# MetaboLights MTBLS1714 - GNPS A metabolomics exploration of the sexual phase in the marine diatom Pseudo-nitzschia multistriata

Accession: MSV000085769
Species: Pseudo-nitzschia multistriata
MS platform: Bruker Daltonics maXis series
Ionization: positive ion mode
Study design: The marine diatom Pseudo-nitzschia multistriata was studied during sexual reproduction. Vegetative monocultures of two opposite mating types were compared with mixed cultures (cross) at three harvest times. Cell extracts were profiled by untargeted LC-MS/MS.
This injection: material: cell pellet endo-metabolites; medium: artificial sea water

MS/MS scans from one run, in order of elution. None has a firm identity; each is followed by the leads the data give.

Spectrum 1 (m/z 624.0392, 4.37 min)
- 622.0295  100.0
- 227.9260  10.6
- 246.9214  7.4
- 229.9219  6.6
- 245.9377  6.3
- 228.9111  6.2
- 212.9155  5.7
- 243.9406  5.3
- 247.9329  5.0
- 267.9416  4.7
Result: Reads as inorganic or metal-containing ion. Estimated probability 0.80.

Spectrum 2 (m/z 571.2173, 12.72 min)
- 345.2035  100.0 C19H30NaO4+
- 346.2070  24.0
- 341.0507  11.9 C9H18NaO10S+
- 230.9931  5.6
- 571.2153  5.0 C25H40NaO11S+ (precursor)
- 249.0032  4.1
Result: A weak lead: SQMG 16:4, C25H40O11S, [M+Na]+. Estimated probability 0.61.

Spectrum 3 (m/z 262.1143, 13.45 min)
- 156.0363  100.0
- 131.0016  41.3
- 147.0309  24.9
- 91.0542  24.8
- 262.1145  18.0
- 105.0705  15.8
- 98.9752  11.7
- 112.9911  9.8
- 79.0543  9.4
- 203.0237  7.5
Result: Fragments with one fitting formula: 91.0542 C7H7+, 79.0543 C6H7+. No confident formula. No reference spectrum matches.

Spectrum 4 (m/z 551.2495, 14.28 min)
- 325.2352  100.0 C17H34NaO4+
- 326.2391  19.3
- 341.0506  10.6 C9H18NaO10S+
- 230.9938  9.8
- 249.0036  8.4
- 551.2490  7.8 C23H44NaO11S+ (precursor)
- 184.0738  6.7
- 149.0211  4.7
- 115.0367  2.4
- 327.2443  2.2
Result: A weak lead: SQMG 14:0, C23H44O11S, [M+Na]+. Estimated probability 0.53.

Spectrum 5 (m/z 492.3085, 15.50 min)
- 184.0736  100.0 C5H15NO4P+
- 86.0964  15.3 C5H12N+
- 124.9999  14.4 C2H6O4P+
- 237.2214  7.2 C16H29O+
- 185.0763  6.3
- 311.2582  6.2 C19H35O3+ (C5H12NO4P lost)
- 219.2114  4.9 C16H27+
- 98.9840  2.8
Result: Likely formula C24H46NO7P ([M+H]+, ion C24H47NO7P+). Likely class: Glycerophospholipids. Estimated probability 0.86.

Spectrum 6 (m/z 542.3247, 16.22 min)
- 184.0736  100.0 C5H15NO4P+
- 86.0964  11.6 C5H12N+
- 125.0002  10.9 C2H6O4P+
- 185.0771  4.8
- 98.9845  2.0
Result: Ion formula C28H49NO7P+; adduct and structure open. Likely class: Glycerophospholipids. Estimated probability 1.00.

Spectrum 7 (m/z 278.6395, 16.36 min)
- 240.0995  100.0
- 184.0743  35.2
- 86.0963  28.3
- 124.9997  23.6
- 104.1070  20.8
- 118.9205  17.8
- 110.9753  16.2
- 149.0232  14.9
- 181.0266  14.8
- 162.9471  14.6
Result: No confident formula. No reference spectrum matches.

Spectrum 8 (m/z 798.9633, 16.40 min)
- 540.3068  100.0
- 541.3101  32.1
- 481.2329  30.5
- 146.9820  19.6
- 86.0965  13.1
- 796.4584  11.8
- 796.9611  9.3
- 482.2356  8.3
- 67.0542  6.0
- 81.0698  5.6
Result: Fragments with one fitting formula: 86.0965 C5H12N+, 81.0698 C6H9+, 67.0542 C5H7+. No confident formula. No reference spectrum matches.

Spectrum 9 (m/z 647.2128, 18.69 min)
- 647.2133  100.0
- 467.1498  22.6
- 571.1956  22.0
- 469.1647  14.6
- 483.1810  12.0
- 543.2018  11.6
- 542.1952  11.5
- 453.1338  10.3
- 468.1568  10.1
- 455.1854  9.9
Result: Neutral losses: C6H12O6 to 467.1498. Tentative formulas, best first: C35H35O12+ (score 0.22, explains 96%). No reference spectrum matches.

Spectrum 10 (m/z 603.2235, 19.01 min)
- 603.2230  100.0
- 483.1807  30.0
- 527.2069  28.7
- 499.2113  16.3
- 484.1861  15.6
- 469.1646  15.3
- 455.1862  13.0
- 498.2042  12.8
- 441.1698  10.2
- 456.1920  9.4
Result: Neutral losses: C6H10O5 to 441.1698. Tentative formulas, best first: C34H35O10+ (score 0.20, explains 95%). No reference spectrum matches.

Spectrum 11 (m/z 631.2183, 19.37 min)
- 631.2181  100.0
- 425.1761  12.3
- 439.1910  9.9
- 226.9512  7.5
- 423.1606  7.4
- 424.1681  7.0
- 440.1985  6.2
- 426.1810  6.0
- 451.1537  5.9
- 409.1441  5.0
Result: Neutral losses: C6H12O6 to 451.1537. No confident formula. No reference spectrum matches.

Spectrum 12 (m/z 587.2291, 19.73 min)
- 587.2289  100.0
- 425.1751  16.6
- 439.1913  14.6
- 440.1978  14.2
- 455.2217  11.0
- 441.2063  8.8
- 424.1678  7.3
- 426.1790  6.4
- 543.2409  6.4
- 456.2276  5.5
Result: Neutral losses: CO2 to 543.2409, C6H10O5 to 425.1751. No confident formula. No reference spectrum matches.

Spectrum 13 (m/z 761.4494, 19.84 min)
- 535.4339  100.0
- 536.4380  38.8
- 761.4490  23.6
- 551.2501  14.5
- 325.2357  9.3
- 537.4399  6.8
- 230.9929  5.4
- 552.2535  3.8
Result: A weak lead: SQDG 28:0, C37H70O12S, [M+Na]+. This scan alone may not settle the call. Estimated probability 0.63.

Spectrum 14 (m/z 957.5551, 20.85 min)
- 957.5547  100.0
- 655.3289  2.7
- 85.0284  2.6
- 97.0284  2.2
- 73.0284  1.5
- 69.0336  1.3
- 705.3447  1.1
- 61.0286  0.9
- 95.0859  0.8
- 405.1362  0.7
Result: Fragments with one fitting formula: 95.0859 C7H11+, 85.0284 C4H5O2+, 73.0284 C3H5O2+, 61.0286 C2H5O2+. No confident formula. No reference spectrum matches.

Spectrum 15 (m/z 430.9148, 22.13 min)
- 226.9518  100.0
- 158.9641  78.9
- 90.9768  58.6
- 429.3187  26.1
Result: Reads as inorganic or metal-containing ion. Estimated probability 0.80.
